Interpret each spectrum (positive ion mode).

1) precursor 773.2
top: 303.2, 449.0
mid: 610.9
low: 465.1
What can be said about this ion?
Ion formula probably C33H41O21+. A better scan would help confirm this. Retention 19.3 min. CE 35.

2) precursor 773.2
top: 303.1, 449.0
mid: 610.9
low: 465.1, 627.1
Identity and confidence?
Ion formula probably C33H41O21+. A better scan would help confirm this. Retention 19.3 min. CE 35.

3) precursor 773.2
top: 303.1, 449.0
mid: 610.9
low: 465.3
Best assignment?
Ion formula probably C33H41O21+. A better scan would help confirm this. Retention 19.3 min. CE 35.

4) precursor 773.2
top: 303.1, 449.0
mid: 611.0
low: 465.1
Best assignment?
Ion formula probably C33H41O21+. Retention 19.4 min. CE 35.

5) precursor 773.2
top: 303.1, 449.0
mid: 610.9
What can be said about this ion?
Ion formula probably C33H41O21+. A better scan would help confirm this. Retention 19.4 min. CE 35.

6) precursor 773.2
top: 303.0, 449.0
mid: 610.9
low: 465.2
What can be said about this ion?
Ion formula probably C33H41O21+. A better scan would help confirm this. Retention 19.4 min. CE 35.

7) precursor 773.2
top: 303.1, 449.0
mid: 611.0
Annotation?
Ion formula probably C33H41O21+. A better scan would help confirm this. Retention 19.4 min. CE 35.

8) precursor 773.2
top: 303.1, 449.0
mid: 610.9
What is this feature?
Ion formula probably C33H41O21+. A better scan would help confirm this. Retention 19.4 min. CE 35.

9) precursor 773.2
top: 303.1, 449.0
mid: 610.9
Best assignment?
Ion formula probably C33H41O21+. A better scan would help confirm this. Retention 19.5 min. CE 35.

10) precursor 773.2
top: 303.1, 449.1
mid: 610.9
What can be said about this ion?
Ion formula probably C33H41O21+. A better scan would help confirm this. Retention 19.5 min. CE 35.

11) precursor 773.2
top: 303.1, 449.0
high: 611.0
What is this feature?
Ion formula probably C33H41O21+. A better scan would help confirm this. Retention 19.5 min. CE 35.

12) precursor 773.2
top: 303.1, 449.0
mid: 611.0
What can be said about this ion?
Ion formula probably C33H41O21+. A better scan would help confirm this. Retention 19.5 min. CE 35.

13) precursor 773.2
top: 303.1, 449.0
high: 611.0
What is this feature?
Ion formula probably C33H41O21+. A better scan would help confirm this. Retention 19.5 min. CE 35.

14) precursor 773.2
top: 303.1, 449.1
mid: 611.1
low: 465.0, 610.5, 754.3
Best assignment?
Ion formula probably C33H41O21+. A better scan would help confirm this. Retention 19.5 min. CE 35.

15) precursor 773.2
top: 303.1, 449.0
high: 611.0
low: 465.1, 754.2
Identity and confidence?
Ion formula probably C33H41O21+. A better scan would help confirm this. Retention 19.5 min. CE 35.

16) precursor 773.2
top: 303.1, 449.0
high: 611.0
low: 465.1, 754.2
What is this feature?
Ion formula probably C33H41O21+. A better scan would help confirm this. Retention 19.6 min. CE 35.

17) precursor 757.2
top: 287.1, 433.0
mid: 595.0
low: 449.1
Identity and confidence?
Ion formula probably C33H41O20+. Retention 20.0 min. CE 35.

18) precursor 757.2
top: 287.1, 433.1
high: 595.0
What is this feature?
Ion formula probably C33H41O20+. Retention 20.2 min. CE 35.

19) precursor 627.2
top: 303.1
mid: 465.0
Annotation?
Ion formula probably C27H31O17+. Retention 22.2 min. CE 35.
Chance of each structure: Delphinidin 3,5-diglucoside, OCC1OC(Oc2cc3c(OC4OC(CO)C(O)C(O)C4O)cc(O)cc3[o+]c2-c2cc(O)c(O)c(O)c2)C(O)C(O)C1O as [M]+ (7%) | q-Gal-glu, O=c1c(OC2OC(CO)C(O)C(O)C2O)c(-c2ccc(O)c(O)c2)oc2cc(OC3OC(CO)C(O)C(O)C3O)cc(O)c12 as [M+H]+ (5%) | not listed (88%)

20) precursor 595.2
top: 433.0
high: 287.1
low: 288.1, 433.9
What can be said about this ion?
Ion formula probably C27H31O15+. Retention 22.7 min. CE 35.

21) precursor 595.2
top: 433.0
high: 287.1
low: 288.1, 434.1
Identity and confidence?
Ion formula probably C27H31O15+. Retention 22.8 min. CE 35.

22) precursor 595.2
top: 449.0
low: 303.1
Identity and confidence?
Ion formula probably C27H31O15+. Retention 23.0 min. CE 35.
Chance of each structure for C27H31O15 [M]+: Cyanidin-3-O-rutinoside, CC1OC(OCC2OC(Oc3cc4c(O)cc(O)cc4[o+]c3-c3ccc(O)c(O)c3)C(O)C(O)C2O)C(O)C(O)C1O (26%) | not listed (74%)

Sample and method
Listed for the study as a whole: Lotus japonicus, blank sample
MS platform: LTQ-FT (Thermo Fisher Scientific)
Run details: ecotype: MG-20; tissue: flower; organism: Lotus japonicus
Study: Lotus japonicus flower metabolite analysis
